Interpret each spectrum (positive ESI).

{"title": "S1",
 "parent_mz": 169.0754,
 "ions": {"115.0535": [206, "C9H7+ (C2H2N2 lost)"], "142.0647": [51, "C10H8N+ (HCN lost)"], "169.0756": [999, "C11H9N2+ precursor"]}}
ID: Tentatively Norharman, c1ccc2c(c1)[nH]c1cnccc12 (C11H8N2, [M+H]+). (p = 0.54). Observed at 276 s.
Structure candidates for C11H8N2 [M+H]+, most likely first: Norharman, c1ccc2c(c1)[nH]c1cnccc12, p=0.54 | 5-Carboline, c1ccc2c(c1)[nH]c1ccncc12, p=0.04 | other, p=0.42

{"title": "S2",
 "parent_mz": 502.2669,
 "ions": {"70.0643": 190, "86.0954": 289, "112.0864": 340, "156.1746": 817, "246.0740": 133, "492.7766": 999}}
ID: Fragments with one fitting formula: 156.1746 C10H22N+, 86.0954 C5H12N+, 70.0643 C4H8N+. No confident formula. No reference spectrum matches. Observed at 514 s.

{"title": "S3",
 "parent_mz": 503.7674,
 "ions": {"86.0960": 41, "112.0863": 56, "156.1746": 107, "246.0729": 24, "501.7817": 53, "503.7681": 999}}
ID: Fragments with one fitting formula: 156.1746 C10H22N+, 86.0960 C5H12N+. No confident formula. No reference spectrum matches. Observed at 516 s.

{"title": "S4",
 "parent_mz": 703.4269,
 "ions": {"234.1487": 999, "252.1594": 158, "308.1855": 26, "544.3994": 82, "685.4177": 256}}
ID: Ranked ion formulas (unconfirmed): C37H59N4O9+ 0.19. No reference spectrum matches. Observed at 771 s.

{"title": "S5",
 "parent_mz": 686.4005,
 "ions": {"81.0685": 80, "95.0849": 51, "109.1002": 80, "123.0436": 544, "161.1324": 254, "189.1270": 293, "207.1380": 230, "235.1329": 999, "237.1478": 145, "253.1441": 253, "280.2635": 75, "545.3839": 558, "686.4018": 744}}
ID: Fragments with one fitting formula: 161.1324 C12H17+, 109.1002 C8H13+, 95.0849 C7H11+. No confident formula. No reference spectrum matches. Observed at 884 s.

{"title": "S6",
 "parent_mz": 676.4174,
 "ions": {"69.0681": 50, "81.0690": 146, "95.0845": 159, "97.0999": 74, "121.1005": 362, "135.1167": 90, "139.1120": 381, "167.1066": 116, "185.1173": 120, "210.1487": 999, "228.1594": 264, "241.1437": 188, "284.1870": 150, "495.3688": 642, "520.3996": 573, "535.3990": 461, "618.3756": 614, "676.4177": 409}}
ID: Fragments with one fitting formula: 167.1066 C10H15O2+, 139.1120 C9H15O+, 121.1005 C9H13+, 97.0999 C7H13+, 95.0845 C7H11+, 81.0690 C6H9+. Ranked ion formulas (unconfirmed): C34H63NO10P+ 0.27. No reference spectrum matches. Observed at 930 s.

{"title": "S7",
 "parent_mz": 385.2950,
 "ions": {"69.0690": [45, "C5H9+"], "109.1008": [360, "C8H13+"], "127.1115": [999, "C8H15O+"], "129.0544": [108, "C6H9O3+"], "315.7392": 104}}
ID: Tentative composition C22H41O5+. (p = 0.63). Observed at 931 s.

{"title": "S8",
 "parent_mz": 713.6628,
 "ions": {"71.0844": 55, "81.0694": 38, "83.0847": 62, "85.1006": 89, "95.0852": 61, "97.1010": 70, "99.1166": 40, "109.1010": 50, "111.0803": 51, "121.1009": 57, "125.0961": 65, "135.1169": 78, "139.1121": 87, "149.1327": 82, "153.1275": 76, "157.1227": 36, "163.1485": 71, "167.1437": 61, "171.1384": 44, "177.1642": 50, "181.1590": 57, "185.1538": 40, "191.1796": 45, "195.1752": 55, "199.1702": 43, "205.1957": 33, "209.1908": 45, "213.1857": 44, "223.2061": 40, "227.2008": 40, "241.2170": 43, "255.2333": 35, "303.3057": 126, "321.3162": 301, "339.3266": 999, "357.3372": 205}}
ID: Fragments with one fitting formula: 153.1275 C10H17O+, 149.1327 C11H17+, 125.0961 C8H13O+, 121.1009 C9H13+, 111.0803 C7H11O+, 109.1010 C8H13+, 97.1010 C7H13+, 95.0852 C7H11+, 85.1006 C6H13+, 83.0847 C6H11+, 71.0844 C5H11+. No confident formula. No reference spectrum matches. Observed at 1019 s.

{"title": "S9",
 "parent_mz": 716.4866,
 "ions": {"69.0687": [50, "C5H9+"], "81.0688": [163, "C6H9+"], "95.0847": [207, "C7H11+"], "97.1006": [131, "C7H13+"], "109.1008": [125, "C8H13+"], "111.1164": [71, "C8H15+"], "121.1007": [178, "C9H13+"], "123.1163": [100, "C9H15+"], "135.1162": 163, "137.1319": [77, "C10H17+"], "149.1322": [78, "C11H17+"], "155.1070": 43, "163.1482": 28, "219.2110": [81, "C16H27+"], "237.2213": [156, "C16H29O+"], "311.2587": [137, "C22H33N+•"], "547.4704": [999, "C35H63O4+ (C3H8NO5P lost)"], "575.4672": [60, "C36H63O5+ (C2H8NO4P lost)"], "716.4839": [108, "C38H71NO9P+ precursor"]}}
ID: Tentative composition C38H71NO9P+. Observed at 1081 s.

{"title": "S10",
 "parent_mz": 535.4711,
 "ions": {"71.0847": [64, "C5H11+"], "81.0689": [152, "C6H9+"], "95.0846": [238, "C7H11+"], "109.1007": [88, "C8H13+"], "121.1008": [100, "C9H13+"], "135.1162": 79, "535.4717": [999, "C34H63O4+ precursor"]}}
ID: Tentative composition C34H63O4+. (p = 0.59). Observed at 1090 s.

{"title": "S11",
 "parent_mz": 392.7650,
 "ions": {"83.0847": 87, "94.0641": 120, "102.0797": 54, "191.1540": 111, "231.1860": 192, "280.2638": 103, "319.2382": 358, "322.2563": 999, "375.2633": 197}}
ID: Fragments with one fitting formula: 94.0641 C6H8N+, 83.0847 C6H11+. No confident formula. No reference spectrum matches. Observed at 1197 s.

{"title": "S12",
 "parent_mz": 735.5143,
 "ions": {"71.0839": 63, "83.0845": [193, "C6H11+"], "86.0589": 175, "95.0846": [352, "C7H11+"], "97.1004": [161, "C7H13+"], "109.1003": [211, "C8H13+"], "111.1159": [87, "C8H15+"], "121.1007": [114, "C9H13+"], "123.1163": [103, "C9H15+"], "135.1167": 88, "137.1322": [86, "C10H17+"], "155.1430": 21, "169.1223": [42, "C10H17O2+"], "237.2207": [60, "C16H29O+"], "251.2369": [57, "C17H31O+"], "325.2737": [67, "C20H37O3+"], "549.4850": [54, "C35H65O4+ (C4H11O6P lost)"], "563.5020": [999, "C36H67O4+ (C3H9O6P lost)"], "716.5239": 55, "733.5218": 44}}
ID: Tentative composition C39H76O10P+. (p = 0.69). Observed at 1199 s.

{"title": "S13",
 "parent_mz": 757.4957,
 "ions": {"81.0687": [53, "C6H9+"], "86.0592": 309, "195.0030": 999, "757.4956": [497, "C39H75NaO10P+ precursor"]}}
ID: Likely formula C39H75O10P ([M+Na]+, ion C39H75NaO10P+). This scan alone may not settle the call. (p = 0.78). Observed at 1208 s.

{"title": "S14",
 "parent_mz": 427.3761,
 "ions": {"71.0842": [56, "C5H11+"], "93.0691": [63, "C7H9+"], "97.1011": [87, "C7H13+"], "111.1165": [57, "C8H15+"], "121.1006": [207, "C9H13+"], "139.1116": [339, "C9H15O+"], "149.0956": 36, "185.1175": 999, "203.1280": [718, "C10H19O4+"], "315.2540": 54}}
ID: Likely formula C26H50O4 ([M+H]+, ion C26H51O4+). (p = 0.94). Observed at 1231 s.
Structure candidates for C26H50O4 [M+H]+, most likely first: bis (2ethylhexyl) sebacate, CCCCC(CC)COC(=O)CCCCCCCCC(=O)OCC(CC)CCCC, p=0.11 | Dioctyl sebacate, CCCCCCCCOC(=O)CCCCCCCCC(=O)OCCCCCCCC, p=0.08 | other, p=0.81

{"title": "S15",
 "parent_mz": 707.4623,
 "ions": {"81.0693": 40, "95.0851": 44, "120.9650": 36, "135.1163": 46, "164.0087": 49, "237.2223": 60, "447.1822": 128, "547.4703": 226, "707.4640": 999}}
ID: Fragments with one fitting formula: 95.0851 C7H11+, 81.0693 C6H9+. No confident formula. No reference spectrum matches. Observed at 1430 s.

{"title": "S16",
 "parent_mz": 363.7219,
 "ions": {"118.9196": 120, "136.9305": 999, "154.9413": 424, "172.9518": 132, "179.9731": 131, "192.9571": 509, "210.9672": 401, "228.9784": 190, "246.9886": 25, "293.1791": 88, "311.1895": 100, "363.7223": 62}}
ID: Likely inorganic or metal-containing ion. (p = 0.80). Observed at 1431 s.

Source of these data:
Organism: Pseudoalteromonas
Instrument: impact II
Study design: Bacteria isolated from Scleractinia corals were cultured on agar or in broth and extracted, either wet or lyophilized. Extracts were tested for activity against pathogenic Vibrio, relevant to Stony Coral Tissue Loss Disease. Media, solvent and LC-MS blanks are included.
This injection: extract: Lyophilized; strain: DL2-2.2; medium: broth
Study: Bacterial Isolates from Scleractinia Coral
